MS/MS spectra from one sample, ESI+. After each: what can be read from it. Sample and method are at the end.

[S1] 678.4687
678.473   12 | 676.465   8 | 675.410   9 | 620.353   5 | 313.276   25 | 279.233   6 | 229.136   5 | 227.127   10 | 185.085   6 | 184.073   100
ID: Tentative composition C35H69NO9P+. Class: Glycerophospholipids. Observed at 456 s.

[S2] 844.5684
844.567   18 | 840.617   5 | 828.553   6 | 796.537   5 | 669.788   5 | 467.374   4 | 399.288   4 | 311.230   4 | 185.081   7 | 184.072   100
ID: Tentative composition C45H83NO11P+. Observed at 479 s.

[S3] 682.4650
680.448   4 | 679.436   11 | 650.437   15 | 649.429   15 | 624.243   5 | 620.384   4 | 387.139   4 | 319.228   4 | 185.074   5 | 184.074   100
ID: Tentative composition C34H69NO10P+. Observed at 464 s.

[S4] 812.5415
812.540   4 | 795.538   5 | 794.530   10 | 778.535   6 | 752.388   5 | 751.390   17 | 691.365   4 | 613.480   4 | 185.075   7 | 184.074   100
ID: Probably PC 36:5;O2, C44H78NO10P, as [M+H]+. Observed at 460 s.

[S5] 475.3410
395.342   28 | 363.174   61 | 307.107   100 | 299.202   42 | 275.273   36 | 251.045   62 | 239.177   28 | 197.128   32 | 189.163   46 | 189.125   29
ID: Fragment formulas: 299.202 C20H27O2+, 275.273 C20H35+, 189.163 C14H21+. Tentative composition C29H47O5+. Some main peaks are unassigned, so the spectrum may be mixed. Observed at 467 s.

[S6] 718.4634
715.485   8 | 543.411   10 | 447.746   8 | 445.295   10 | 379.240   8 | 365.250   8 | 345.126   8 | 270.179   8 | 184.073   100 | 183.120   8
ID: Tentatively the lipid PS 31:2 (C37H68NO10P, [M+H]+). Observed at 440 s.

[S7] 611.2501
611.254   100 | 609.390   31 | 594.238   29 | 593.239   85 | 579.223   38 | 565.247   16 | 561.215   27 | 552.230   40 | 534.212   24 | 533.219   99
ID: Losses from the precursor: H2O to 593.239, CH4O to 579.223. Observed at 445 s.

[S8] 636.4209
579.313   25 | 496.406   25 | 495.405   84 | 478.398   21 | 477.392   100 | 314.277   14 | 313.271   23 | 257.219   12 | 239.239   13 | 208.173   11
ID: Tentative composition C32H63NO9P+. This scan alone may not settle the call. Observed at 453 s.

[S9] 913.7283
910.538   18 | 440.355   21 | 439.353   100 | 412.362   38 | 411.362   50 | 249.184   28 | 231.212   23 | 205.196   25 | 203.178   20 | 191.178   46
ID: Tentative composition C60H97O6+. Some main peaks are unassigned, so the spectrum may be mixed. Observed at 474 s.

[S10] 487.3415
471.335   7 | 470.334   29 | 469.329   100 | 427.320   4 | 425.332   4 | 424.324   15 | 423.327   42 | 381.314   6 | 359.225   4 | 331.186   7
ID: Ion C30H47O5+, likely [M+H]+ of C30H46O5; structure open. This scan alone may not settle the call. Observed at 467 s.
Structure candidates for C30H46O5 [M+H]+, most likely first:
- Quillaic acid, CC1(C)CCC2(C(=O)O)C(O)CC3(C)C(=CCC4C5(C)CCC(O)C(C)(C=O)C5CCC43C)C2C1: 8%
- Glabric acid, CC12CCC3(C)C(=CC(=O)C4C5(C)CCC(O)C(C)(C)C5CCC43C)C1CC(C)(C(=O)O)C(O)C2: 6%
- other: 86%

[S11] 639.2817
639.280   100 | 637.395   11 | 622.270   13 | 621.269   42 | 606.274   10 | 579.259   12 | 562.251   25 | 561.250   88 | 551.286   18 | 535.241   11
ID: Tentative composition C36H39N4O7+. Observed at 477 s.
Structure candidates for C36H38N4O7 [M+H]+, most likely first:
- C=Cc1c2[nH]c(c1C)C=C1NC(=C3c4[nH]c(c(CO)c4C(=O)C3C(=O)OC)C=c3[nH]c(c(C=O)c3CC)=C2)C(CCC(=O)OC)C1C: 19%
- C=Cc1c2[nH]c(c1CO)C=C1NC(=C3c4[nH]c(c(C)c4C(=O)C3C(=O)OC)C=c3[nH]c(c(C=O)c3CC)=C2)C(CCC(=O)OC)C1C: 6%
- other: 75%

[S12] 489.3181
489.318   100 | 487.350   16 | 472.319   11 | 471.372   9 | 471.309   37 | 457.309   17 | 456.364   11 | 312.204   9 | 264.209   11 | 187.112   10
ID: Tentative composition C27H46NaO6+. Observed at 443 s.

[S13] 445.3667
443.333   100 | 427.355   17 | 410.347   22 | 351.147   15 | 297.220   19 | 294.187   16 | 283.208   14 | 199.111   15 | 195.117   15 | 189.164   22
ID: Tentative composition C29H49O3+. Some main peaks are unassigned, so the spectrum may be mixed. Observed at 467 s.

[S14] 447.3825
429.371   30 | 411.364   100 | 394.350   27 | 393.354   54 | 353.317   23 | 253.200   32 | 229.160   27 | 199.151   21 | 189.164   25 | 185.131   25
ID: Composition C29H51O3+; not identified further. Observed at 481 s.

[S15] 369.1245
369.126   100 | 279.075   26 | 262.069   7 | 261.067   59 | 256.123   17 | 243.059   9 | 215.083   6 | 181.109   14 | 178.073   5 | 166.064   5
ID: Tentatively Tris(4-methylphenyl) phosphate, Cc1ccc(OP(=O)(Oc2ccc(C)cc2)Oc2ccc(C)cc2)cc1 (C21H21O4P, [M+H]+). Observed at 446 s.

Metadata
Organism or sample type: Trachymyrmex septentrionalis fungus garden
Instrument: maXis
Extract: dichloromethane/methanol
Method: C18 reversed phase, ESI, maXis Q-TOF
Material: fungus garden
Dataset: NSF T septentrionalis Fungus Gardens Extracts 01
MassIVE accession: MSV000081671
